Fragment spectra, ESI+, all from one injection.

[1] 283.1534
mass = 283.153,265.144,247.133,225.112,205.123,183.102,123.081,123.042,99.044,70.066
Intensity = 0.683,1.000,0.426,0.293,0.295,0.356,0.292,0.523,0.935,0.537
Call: Mass differences fit H2O to 265.144, 2 H2O to 247.133. Small ions: 123.081 C8H11O+, 99.044 C5H7O2+, 70.066 C4H8N+. Often a marker: 70.066 (proline immonium); isomers are possible. No formula scored well. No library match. Retention 163 s.

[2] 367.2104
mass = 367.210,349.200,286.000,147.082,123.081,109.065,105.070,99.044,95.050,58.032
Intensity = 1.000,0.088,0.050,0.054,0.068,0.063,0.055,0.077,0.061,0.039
label = C18H32NaO6+ (precursor),C18H30NaO5+ (loss of H2O),-,-,C8H11O+,C7H9O+,C8H9+,C5H7O2+,C6H7O+,-
Call: C18H32NaO6+; most likely C18H32O6 as [M+Na]+. No structure assigned. This scan alone may not settle the call. Retention 163 s.

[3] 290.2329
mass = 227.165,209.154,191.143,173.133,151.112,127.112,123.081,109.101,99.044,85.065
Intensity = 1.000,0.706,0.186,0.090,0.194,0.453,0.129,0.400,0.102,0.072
label = C13H23O3+ (loss of C2H9NO),C13H21O2+ (loss of C2H11NO2),C13H19O+ (loss of C2H13NO3),C13H17+,C10H15O+,C8H15O+,C8H11O+,C8H13+,C5H7O2+,C5H9O+
Call: C15H32NO4+; most likely C15H28O4 as [M+NH4]+. No structure assigned. Retention 167 s.

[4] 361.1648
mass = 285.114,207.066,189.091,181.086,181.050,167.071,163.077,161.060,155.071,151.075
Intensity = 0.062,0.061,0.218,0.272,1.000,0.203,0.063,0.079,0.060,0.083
label = C17H17O4+ (loss of C3H8O2),C11H11O4+,C12H13O2+,C10H13O3+,C9H9O4+,C9H11O3+,-,C10H9O2+,C8H11O3+,C9H11O2+
Call: C20H25O6+; most likely C20H24O6 as [M+H]+. No structure assigned. Retention 167 s.

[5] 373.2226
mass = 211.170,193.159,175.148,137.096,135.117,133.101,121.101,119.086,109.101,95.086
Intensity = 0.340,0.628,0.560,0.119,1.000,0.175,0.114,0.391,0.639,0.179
label = C13H23O2+,C13H21O+,C13H19+,C9H13O+,C10H15+,C10H13+,C9H13+,C9H11+,C8H13+,C7H11+
Call: C19H33O7+; most likely C19H32O7 as [M+H]+. No structure assigned. Class: Fatty Acyls. Retention 169 s.
Candidates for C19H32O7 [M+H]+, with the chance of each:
CC1=CC(=O)CC(C)(C)C1CCC(C)OC1OC(CO)C(O)C(O)C1O: 12%
none of these: 88%

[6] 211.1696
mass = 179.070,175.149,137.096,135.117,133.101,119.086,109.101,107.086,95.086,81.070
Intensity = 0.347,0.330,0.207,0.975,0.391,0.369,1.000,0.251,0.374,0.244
label = -,C13H19+ (loss of 2 H2O),C9H13O+ (loss of C4H10O),C10H15+ (loss of C3H8O2),C10H13+ (loss of C3H10O2),-,C8H13+,C8H11+,C7H11+,C6H9+
Call: C13H23O2+; most likely C13H22O2 as [M+H]+. No structure assigned. Retention 170 s.

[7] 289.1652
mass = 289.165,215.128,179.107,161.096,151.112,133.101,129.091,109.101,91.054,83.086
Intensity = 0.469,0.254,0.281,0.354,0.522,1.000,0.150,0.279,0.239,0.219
label = C14H25O6+ (precursor),C11H19O4+ (loss of C3H6O2),C11H15O2+,C11H13O+,C10H15O+,C10H13+,C7H13O2+,C8H13+,C7H7+,C6H11+
Call: Tentatively the lipid MG 11:2;O2 (C14H24O6, [M+H]+). Retention 170 s.

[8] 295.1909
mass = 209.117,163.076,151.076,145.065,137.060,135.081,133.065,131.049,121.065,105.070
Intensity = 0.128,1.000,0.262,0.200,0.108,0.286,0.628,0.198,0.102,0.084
label = C12H17O3+ (loss of C5H10O),C10H11O2+,C9H11O2+,C10H9O+,C8H9O2+,C9H11O+,C9H9O+,C9H7O+,C8H9O+,C8H9+
Call: C17H27O4+; most likely C17H26O4 as [M+H]+. No structure assigned. Retention 170 s.
Candidates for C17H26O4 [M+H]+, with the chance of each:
6-Gingerol, CCCCCC(O)CC(=O)CCc1ccc(O)c(OC)c1: 28%
none of these: 72%

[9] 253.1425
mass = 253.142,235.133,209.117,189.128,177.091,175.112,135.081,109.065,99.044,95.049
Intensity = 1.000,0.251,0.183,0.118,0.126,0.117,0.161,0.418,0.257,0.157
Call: Mass differences fit H2O to 235.133, CH2O2 + H2O to 189.128. Small ions: 135.081 C9H11O+, 109.065 C7H9O+, 99.044 C5H7O2+, 95.049 C6H7O+. No formula scored well. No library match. Retention 171 s.

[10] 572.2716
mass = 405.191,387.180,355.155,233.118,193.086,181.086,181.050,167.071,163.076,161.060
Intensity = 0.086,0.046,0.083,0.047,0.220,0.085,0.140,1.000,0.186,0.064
label = C22H29O7+,-,-,C14H17O3+,C11H13O3+,C10H13O3+,C9H9O4+,C9H11O3+,C10H11O2+,C10H9O2+
Call: Tentatively Ssioriside, COc1cc(CC(CO)C(COC2OCC(O)C(O)C2O)Cc2cc(OC)c(O)c(OC)c2)cc(OC)c1O or a related isomer (C27H38O12, [M+NH4]+). Class: Lignan glycosides. Retention 171 s.
Candidates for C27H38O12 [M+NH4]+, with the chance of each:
Ssioriside, COc1cc(CC(CO)C(COC2OCC(O)C(O)C2O)Cc2cc(OC)c(O)c(OC)c2)cc(OC)c1O: 69%
none of these: 31%

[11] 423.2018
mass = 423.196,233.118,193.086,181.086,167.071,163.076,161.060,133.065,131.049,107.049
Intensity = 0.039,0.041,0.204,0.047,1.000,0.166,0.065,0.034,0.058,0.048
label = -,C14H17O3+,C11H13O3+,C10H13O3+,C9H11O3+,C10H11O2+,C10H9O2+,-,C9H7O+,C7H7O+
Call: [M+H]+ of C22H30O8; best candidate, uncertain: 5,5'-Dimethoxysecoisolariciresinol, COc1cc(CC(CO)C(CO)Cc2cc(OC)c(O)c(OC)c2)cc(OC)c1O. Class: Dibenzylbutane lignans. Retention 172 s.
Candidates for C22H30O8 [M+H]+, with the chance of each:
5,5'-Dimethoxysecoisolariciresinol, COc1cc(CC(CO)C(CO)Cc2cc(OC)c(O)c(OC)c2)cc(OC)c1O: 56%
COc1cc(CC(O)C(O)CC(O)CCc2cc(OC)c(O)c(OC)c2)ccc1O: 4%
none of these: 40%

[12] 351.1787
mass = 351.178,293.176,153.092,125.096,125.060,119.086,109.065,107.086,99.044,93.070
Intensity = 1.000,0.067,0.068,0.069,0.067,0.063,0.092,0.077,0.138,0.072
label = C17H28NaO6+ (precursor),C17H25O4+ (loss of H3NaO2),C9H13O2+,C8H13O+,C7H9O2+,C9H11+,C7H9O+,C8H11+,C5H7O2+,C7H9+
Call: C17H28NaO6+; most likely C17H28O6 as [M+Na]+. No structure assigned. This scan alone may not settle the call. Retention 173 s.

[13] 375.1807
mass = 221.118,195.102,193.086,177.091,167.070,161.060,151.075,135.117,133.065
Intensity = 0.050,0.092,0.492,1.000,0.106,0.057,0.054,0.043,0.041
label = C13H17O3+,C11H15O3+,C11H13O3+,C11H13O2+,C9H11O3+,C10H9O2+,C9H11O2+,C10H15+,C9H9O+
Call: C21H27O6+; most likely C21H26O6 as [M+H]+. No structure assigned. Retention 175 s.
Candidates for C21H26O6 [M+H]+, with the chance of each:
Hexahydrocurcumin, COc1cc(CCC(=O)CC(O)CCc2ccc(O)c(OC)c2)ccc1O: 5%
CC=Cc1cc(OC)c(O)c(C(CO)Cc2cc(OC)c(O)c(OC)c2)c1: 4%
COc1cc(C2Oc3c(OC)cc(CCCO)cc3C2C)cc(OC)c1O (in silico): 4%
none of these: 87%

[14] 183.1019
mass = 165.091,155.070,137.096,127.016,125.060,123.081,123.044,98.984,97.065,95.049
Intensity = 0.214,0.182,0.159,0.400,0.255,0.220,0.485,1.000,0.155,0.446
label = C10H13O2+ (loss of H2O),C8H11O3+ (loss of C2H4),C9H13O+ (loss of CH2O2),-,C7H9O2+ (loss of C3H6O),C8H11O+ (loss of C2H4O2),C7H7O2+ (loss of C3H8O),-,C6H9O+ (loss of C4H6O2),C6H7O+ (loss of C4H8O2)
Call: Ion formula C10H15O3+; adduct and structure open. Retention 177 s.

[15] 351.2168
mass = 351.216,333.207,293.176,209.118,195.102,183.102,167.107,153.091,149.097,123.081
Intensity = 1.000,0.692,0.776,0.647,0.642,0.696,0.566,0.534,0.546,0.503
label = C20H31O5+ (precursor),C20H29O4+ (loss of H2O),C17H25O4+ (loss of C3H6O),C12H17O3+,C11H15O3+,C10H15O3+,C10H15O2+,C9H13O2+,C10H13O+,C8H11O+
Call: Ion formula C20H31O5+; adduct and structure open. This scan alone may not settle the call. Retention 177 s.

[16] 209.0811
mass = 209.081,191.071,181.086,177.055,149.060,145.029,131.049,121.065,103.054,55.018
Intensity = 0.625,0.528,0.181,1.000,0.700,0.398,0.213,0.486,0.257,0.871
label = C11H13O4+ (precursor),C11H11O3+ (loss of H2O),C10H13O3+ (loss of CO),C10H9O3+ feruloyl acylium,C9H9O2+ (loss of C2H4O2),C9H5O2+ (loss of C2H8O2),C9H7O+ (loss of C2H6O3),C8H9O+ (loss of C3H4O3),C8H7+,C3H3O+
Call: Likely Sinapaldehyde, COc1cc(C=CC=O)cc(OC)c1O (C11H12O4, [M+H]+). Class: Phenols. Retention 178 s.
Candidates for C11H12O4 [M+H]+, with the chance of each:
Sinapaldehyde, COc1cc(C=CC=O)cc(OC)c1O: 84%
none of these: 16%

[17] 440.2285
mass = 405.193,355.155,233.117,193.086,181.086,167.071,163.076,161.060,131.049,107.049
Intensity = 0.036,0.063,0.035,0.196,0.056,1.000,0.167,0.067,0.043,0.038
label = -,C21H23O5+ (loss of CH11NO3),-,C11H13O3+,C10H13O3+,C9H11O3+,C10H11O2+,C10H9O2+,C9H7O+,-
Call: [M+NH4]+ of C22H30O8; best candidate, uncertain: 5,5'-Dimethoxysecoisolariciresinol, COc1cc(CC(CO)C(CO)Cc2cc(OC)c(O)c(OC)c2)cc(OC)c1O. Class: Dibenzylbutane lignans. Retention 178 s.
Candidates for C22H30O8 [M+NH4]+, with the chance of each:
5,5'-Dimethoxysecoisolariciresinol, COc1cc(CC(CO)C(CO)Cc2cc(OC)c(O)c(OC)c2)cc(OC)c1O: 54%
none of these: 46%

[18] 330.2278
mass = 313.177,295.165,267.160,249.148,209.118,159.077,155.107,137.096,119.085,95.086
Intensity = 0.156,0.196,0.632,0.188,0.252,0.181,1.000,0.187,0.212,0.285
label = -,-,C15H23O4+ (loss of C2H9NO),C15H21O3+ (loss of C2H11NO2),-,-,C9H15O2+,C9H13O+,C9H11+,C7H11+
Call: C17H32NO5+; most likely C17H28O5 as [M+NH4]+. No structure assigned. Retention 179 s.
Candidates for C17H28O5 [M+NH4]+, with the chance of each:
Arteether, CCOC1OC2OC3(C)CCC4C(C)CCC(C1C)C24OO3: 15%
none of these: 85%

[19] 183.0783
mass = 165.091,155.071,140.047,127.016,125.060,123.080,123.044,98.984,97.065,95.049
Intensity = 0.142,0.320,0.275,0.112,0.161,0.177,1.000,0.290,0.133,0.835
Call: Ion formula C6H16O4P+; adduct and structure open. Some main peaks are unassigned, so the spectrum may be mixed. Retention 179 s.

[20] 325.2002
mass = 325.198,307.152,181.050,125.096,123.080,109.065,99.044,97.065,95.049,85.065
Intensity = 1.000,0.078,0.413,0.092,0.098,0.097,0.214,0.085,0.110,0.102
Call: Small ions: 125.096 C8H13O+, 123.080 C8H11O+, 109.065 C7H9O+, 99.044 C5H7O2+, 97.065 C6H9O+, 95.049 C6H7O+, 85.065 C5H9O+. No formula scored well. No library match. Retention 181 s.

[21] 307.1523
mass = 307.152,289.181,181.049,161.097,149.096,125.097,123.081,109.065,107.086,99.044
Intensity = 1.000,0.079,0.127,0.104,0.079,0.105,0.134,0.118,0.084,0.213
label = C15H24NaO5+ (precursor),-,C9H9O4+,C11H13O+,C10H13O+,C8H13O+,C8H11O+,C7H9O+,C8H11+,C5H7O2+
Call: C15H24NaO5+; most likely C15H24O5 as [M+Na]+. No structure assigned. Retention 181 s.

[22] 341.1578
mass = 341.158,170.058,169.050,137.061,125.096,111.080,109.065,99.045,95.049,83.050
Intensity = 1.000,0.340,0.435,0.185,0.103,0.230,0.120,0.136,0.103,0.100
label = C15H26NaO7+ (precursor),C8H10O4+•,C8H9O4+,C8H9O2+,C8H13O+,C7H11O+,C7H9O+,C5H7O2+,C6H7O+,C5H7O+
Call: Ion formula probably C15H26NaO7+. This ion alone may not settle the call. Retention 184 s.

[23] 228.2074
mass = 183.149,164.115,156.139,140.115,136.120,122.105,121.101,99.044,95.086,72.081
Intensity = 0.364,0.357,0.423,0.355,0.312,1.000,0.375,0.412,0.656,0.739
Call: Ion formula probably C12H26N3O+. This scan alone may not settle the call. Retention 185 s.

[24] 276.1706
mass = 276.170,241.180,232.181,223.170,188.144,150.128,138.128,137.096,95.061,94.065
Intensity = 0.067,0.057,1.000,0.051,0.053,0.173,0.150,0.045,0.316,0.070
label = C15H22N3O2+ (precursor),-,C14H22N3+ (loss of CO2),-,C13H18N+ (loss of C2H4N2O2),C10H16N+,C9H16N+,C9H13O+,C5H7N2+,C6H8N+
Call: Ion formula probably C15H22N3O2+. Retention 189 s.

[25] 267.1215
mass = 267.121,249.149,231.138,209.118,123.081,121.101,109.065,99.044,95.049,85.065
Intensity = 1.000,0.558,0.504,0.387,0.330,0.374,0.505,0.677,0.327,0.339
label = C12H20NaO5+ (precursor),-,-,C12H17O3+ (loss of H3NaO2),C8H11O+,C9H13+,C7H9O+,C5H7O2+,C6H7O+,C5H9O+
Call: C12H20NaO5+; most likely C12H20O5 as [M+Na]+. No structure assigned. Retention 192 s.

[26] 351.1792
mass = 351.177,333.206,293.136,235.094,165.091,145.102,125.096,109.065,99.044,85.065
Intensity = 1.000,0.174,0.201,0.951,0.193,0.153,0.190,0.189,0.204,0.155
label = C17H28NaO6+ (precursor),-,C14H22NaO5+ (loss of C3H6O),C11H16NaO4+,C10H13O2+,C11H13+,C8H13O+,C7H9O+,C5H7O2+,C5H9O+
Call: C17H28NaO6+; most likely C17H28O6 as [M+Na]+. No structure assigned. This scan alone may not settle the call. Retention 193 s.

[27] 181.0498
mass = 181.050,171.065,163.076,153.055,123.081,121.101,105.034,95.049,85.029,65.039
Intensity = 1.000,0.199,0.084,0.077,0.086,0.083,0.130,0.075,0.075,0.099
label = C9H9O4+ (precursor),-,-,C8H9O3+ (loss of CO),-,-,C7H5O+ (loss of C2H4O3),C6H7O+ (loss of C3H2O3),C4H5O2+ (loss of C5H4O2),C5H5+
Call: Ion formula C9H9O4+; adduct and structure open. Retention 196 s.

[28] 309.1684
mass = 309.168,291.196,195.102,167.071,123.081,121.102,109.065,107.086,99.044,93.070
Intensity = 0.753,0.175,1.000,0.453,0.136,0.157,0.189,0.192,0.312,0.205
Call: Small ions: 167.071 C9H11O3+, 123.081 C8H11O+, 121.102 C9H13+, 109.065 C7H9O+, 107.086 C8H11+, 99.044 C5H7O2+, 93.070 C7H9+. Formula candidates: C15H26NaO5+ (score 0.14, explains 95%). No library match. Retention 198 s.

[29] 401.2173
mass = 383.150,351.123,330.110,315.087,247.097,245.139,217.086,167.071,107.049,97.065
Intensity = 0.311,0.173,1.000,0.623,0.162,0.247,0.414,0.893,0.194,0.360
label = -,-,-,-,-,C12H21O5+,C13H13O3+,C9H11O3+,C7H7O+,C6H9O+
Call: Ion formula probably C20H33O8+. The call may need more than this one scan. Retention 204 s.

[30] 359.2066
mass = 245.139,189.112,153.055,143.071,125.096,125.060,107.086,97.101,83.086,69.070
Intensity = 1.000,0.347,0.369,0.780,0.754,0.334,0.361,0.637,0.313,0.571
label = C12H21O5+,C9H17O4+,C8H9O3+,C7H11O3+,C8H13O+,C7H9O2+,C8H11+,C7H13+,C6H11+,C5H9+
Call: Ion formula probably C18H31O7+. This scan alone may not settle the call. Retention 208 s.

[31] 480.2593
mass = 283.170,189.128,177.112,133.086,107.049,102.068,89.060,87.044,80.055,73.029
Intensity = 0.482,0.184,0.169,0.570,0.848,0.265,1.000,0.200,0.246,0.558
label = C19H23O2+,C13H17O+,C8H17O4+,C6H13O3+,C7H7O+,-,C4H9O2+,C4H7O2+,-,C3H5O2+
Call: [M+NH4]+ of C25H34O8; probably OCC1OC(OC(CCCCc2ccc(O)cc2)CCc2ccc(O)cc2)C(O)C(O)C1O or a near isomer. Retention 209 s.

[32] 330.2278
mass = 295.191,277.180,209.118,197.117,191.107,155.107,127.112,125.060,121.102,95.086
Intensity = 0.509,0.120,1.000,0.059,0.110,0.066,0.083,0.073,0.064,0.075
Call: C17H32NO5+; most likely C17H28O5 as [M+NH4]+. No structure assigned. Some main peaks are unassigned, so the spectrum may be mixed. Retention 213 s.

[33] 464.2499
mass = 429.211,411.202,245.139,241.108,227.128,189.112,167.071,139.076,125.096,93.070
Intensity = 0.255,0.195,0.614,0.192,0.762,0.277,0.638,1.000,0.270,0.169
label = -,C21H31O8+ (loss of 2 H2O + NH3),C12H21O5+,C12H17O5+,C12H19O4+,C9H17O4+,C9H11O3+,C8H11O2+,C8H13O+,C7H9+
Call: Ion formula probably C21H38NO10+. Retention 213 s.

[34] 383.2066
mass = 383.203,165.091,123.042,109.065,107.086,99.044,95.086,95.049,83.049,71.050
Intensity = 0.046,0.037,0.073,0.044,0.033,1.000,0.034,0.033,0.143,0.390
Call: Formula candidates: C20H31O7+ (score 0.73, explains 85%). The first would be C20H30O7 as [M+H]+. If C20H31O7+: fragments: 109.065 C7H9O+, 99.044 C5H7O2+, 83.049 C5H7O+, 71.050 C4H7O+. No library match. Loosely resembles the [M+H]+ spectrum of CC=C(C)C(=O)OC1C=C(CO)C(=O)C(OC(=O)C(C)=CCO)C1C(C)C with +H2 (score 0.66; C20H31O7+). Retention 215 s.

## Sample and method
Source: Homo sapiens
Instrument: Q Exactive
Sample metadata: material: skin swab
Project: Pharm vs Control Skin study
Keywords: Skin, Metabolomics, Drugs
